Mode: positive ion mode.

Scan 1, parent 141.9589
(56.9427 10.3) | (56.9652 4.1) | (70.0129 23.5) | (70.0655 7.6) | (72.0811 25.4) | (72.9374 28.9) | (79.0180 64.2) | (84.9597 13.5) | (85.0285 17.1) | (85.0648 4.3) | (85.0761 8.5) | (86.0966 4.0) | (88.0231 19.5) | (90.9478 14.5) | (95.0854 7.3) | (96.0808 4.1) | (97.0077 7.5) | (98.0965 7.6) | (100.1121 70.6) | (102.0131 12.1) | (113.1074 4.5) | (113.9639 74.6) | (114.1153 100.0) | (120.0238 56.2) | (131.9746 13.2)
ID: Probably not a sample metabolite as such: iron adduct ion, FeC3H4NO2+. This scan alone may not settle the call. (p = 0.95). Retention 233 s.

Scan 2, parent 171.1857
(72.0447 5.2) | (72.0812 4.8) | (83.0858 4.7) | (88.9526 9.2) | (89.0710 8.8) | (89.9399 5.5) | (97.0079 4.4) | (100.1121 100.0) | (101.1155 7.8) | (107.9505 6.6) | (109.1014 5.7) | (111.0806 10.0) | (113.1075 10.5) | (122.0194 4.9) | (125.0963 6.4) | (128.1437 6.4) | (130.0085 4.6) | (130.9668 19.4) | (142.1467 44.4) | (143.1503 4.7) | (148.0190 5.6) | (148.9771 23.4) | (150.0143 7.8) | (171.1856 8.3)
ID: Likely formula C10H22N2 ([M+H]+, ion C10H23N2+). (p = 0.87). Retention 237 s.
Candidates for C10H22N2 [M+H]+, with the chance of each: N,N,N',N'-tetraethylethene-1,2-diamine, CCN(C=CN(CC)CC)CC 17% | other 83%
Fragment ions: 72.0812 = C4H10N+ | 83.0858 = C6H11+ | 100.1121 = C6H14N+ | 113.1075 = C6H13N2+ | 128.1437 = C8H18N+ | 171.1856 = C10H23N2+ precursor

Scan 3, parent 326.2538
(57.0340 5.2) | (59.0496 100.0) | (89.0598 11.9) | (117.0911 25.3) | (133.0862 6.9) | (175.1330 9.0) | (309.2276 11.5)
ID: [M+NH4]+ of C15H32O6; best candidate, uncertain: PPG (5), CC(O)COC(C)COC(C)COC(C)COC(C)CO. Likely class: Organooxygen compounds. (p = 0.69). Retention 238 s.
Candidates for C15H32O6 [M+NH4]+, with the chance of each: PPG (5), CC(O)COC(C)COC(C)COC(C)COC(C)CO 69% | OCCCOCCCOCCCOCCCOCCCO 9% | CC(O)COCC(C)OC(C)COCC(C)OC(C)CO 3% | other 19%
Fragment ions: 57.0340 = C3H5O+ | 59.0496 = C3H7O+ | 89.0598 = C4H9O2+ | 117.0911 = C6H13O2+ | 133.0862 = C6H13O3+ | 175.1330 = C9H19O3+ | 309.2276 = C15H33O6+

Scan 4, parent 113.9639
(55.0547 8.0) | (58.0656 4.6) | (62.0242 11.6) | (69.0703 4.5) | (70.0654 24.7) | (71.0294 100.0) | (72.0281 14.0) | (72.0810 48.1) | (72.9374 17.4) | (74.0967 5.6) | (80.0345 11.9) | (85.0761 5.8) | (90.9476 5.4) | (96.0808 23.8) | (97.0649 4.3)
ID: Formula: undetermined. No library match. Retention 239 s.

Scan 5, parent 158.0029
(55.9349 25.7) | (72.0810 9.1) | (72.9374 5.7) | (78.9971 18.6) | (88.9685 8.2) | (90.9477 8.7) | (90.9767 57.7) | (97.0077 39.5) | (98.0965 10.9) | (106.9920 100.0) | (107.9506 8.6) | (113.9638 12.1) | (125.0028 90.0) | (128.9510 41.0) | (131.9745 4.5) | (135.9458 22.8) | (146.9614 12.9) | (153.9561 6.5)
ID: Formula: undetermined. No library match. Retention 241 s.

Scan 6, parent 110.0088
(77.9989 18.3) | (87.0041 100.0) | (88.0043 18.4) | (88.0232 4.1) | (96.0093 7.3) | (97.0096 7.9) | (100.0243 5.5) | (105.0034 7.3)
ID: Probably not a sample metabolite as such: magnesium adduct ion, MgC3H4NO2+. (p = 0.94). Retention 241 s.

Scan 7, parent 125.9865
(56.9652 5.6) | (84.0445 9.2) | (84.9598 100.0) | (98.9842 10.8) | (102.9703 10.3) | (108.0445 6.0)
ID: Probably not a sample metabolite as such: calcium adduct ion, CaC3H4NO2+. (p = 0.65). Retention 242 s.

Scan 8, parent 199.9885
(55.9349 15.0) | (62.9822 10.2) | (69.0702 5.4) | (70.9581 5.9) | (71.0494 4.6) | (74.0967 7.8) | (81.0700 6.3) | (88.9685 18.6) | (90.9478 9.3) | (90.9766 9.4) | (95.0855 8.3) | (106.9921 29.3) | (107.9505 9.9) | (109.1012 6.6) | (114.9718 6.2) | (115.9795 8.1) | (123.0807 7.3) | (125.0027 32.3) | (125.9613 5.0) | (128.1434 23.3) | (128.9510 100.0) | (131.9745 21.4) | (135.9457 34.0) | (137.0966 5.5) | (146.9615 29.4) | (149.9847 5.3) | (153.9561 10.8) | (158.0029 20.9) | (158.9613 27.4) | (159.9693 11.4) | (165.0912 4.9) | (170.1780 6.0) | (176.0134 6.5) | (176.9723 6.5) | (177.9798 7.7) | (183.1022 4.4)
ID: Likely inorganic or metal-containing ion. (p = 0.80). Retention 243 s.

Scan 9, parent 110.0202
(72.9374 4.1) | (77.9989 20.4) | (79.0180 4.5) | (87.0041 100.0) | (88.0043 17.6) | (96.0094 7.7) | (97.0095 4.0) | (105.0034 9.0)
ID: Probably not a sample metabolite as such: magnesium adduct ion, MgC2H4N3O+. (p = 0.91). Retention 244 s.

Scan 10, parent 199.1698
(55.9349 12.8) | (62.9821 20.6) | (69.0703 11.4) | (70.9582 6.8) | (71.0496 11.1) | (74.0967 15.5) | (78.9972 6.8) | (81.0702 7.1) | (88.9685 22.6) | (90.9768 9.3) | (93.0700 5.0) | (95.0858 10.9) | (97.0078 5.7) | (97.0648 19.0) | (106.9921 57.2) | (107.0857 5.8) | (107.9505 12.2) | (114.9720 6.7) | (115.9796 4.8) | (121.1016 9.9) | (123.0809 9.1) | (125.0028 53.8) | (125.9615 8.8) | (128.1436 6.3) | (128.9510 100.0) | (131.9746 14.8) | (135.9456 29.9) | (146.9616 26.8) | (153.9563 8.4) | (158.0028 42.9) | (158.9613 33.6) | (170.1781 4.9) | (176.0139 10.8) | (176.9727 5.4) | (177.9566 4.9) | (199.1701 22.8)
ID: Likely formula C12H22O2 ([M+H]+, ion C12H23O2+). Much of the strong signal is not assigned to this ion. Retention 247 s.

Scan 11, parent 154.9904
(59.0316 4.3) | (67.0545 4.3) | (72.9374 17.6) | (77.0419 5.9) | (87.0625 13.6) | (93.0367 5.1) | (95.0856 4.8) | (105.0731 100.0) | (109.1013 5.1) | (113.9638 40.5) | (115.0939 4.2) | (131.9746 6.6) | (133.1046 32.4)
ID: Probably not a sample metabolite as such: iron adduct ion, FeC4H7N2O+. (p = 0.95). Retention 248 s.

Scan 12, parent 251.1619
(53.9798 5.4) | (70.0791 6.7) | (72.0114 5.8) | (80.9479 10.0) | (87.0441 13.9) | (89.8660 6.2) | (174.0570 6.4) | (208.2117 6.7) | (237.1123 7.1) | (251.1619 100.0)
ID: Tentative composition C13H24NaO3+. This scan alone may not settle the call. Retention 248 s.

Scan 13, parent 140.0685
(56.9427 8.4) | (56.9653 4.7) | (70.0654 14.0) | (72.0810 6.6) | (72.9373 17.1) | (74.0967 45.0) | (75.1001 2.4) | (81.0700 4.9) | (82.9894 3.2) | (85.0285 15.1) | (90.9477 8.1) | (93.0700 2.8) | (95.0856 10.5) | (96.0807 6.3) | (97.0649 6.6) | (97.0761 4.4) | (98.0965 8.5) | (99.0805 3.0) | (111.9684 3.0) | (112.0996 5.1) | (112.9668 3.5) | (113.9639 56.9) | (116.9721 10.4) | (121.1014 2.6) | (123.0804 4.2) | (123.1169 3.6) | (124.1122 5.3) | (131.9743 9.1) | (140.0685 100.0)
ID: By mass alone: 72.0810 C4H10N+, 70.0654 C4H8N+. Formula: undetermined. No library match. Retention 249 s.

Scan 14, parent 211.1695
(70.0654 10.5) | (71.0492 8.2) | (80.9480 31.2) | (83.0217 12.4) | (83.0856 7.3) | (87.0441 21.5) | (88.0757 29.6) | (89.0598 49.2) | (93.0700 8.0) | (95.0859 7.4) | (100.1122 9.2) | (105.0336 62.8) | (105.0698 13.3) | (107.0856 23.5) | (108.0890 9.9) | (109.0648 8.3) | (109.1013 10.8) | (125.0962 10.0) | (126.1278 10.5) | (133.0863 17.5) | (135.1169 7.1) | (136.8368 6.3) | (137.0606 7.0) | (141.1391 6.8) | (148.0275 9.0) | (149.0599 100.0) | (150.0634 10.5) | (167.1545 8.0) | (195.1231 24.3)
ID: By mass alone: 167.1545 C10H19N2+, 141.1391 C8H17N2+, 135.1169 C10H15+, 109.1013 C8H13+, 107.0856 C8H11+, 95.0859 C7H11+, 93.0700 C7H9+, 89.0598 C4H9O2+, 87.0441 C4H7O2+, 83.0856 C6H11+. Formula: undetermined. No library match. Retention 249 s.

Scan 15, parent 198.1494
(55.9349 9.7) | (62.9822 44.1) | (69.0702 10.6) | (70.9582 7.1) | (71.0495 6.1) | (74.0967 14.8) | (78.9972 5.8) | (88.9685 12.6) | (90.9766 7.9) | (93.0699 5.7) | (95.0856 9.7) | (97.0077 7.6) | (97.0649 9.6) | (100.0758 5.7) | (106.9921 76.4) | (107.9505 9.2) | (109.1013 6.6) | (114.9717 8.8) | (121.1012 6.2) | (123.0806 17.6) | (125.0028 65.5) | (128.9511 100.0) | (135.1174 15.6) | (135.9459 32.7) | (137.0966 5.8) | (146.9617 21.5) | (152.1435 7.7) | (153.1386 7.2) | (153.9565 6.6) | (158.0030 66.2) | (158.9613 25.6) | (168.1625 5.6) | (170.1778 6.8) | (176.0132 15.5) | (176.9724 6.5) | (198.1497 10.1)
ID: Tentative composition C11H20NO2+. Another ion of the same compound would help confirm this. Much of the strong signal is not assigned to this ion. Retention 250 s.

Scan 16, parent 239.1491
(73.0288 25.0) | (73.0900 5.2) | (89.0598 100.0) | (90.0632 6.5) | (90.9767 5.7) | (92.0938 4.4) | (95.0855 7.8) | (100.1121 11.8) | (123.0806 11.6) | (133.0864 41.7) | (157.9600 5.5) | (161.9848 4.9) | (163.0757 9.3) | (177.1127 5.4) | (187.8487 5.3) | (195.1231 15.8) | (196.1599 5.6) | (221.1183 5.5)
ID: [M+H]+ of C10H22O6; best candidate, uncertain: pentaethylene glycol, OCCOCCOCCOCCOCCO. Likely class: Organooxygen compounds. (p = 0.66). Retention 252 s.
Candidates for C10H22O6 [M+H]+, with the chance of each: pentaethylene glycol, OCCOCCOCCOCCOCCO 66% | other 34%
Fragment ions: 73.0288 = C3H5O2+ | 89.0598 = C4H9O2+ | 95.0855 = C7H11+ | 123.0806 = C8H11O+ | 133.0864 = C6H13O3+ | 177.1127 = C8H17O4+ | 195.1231 = C8H19O5+

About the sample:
Acquired on: Q Exactive
Study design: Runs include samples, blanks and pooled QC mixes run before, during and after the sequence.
Data set: Laboratory UC Berkeley Metabolomics
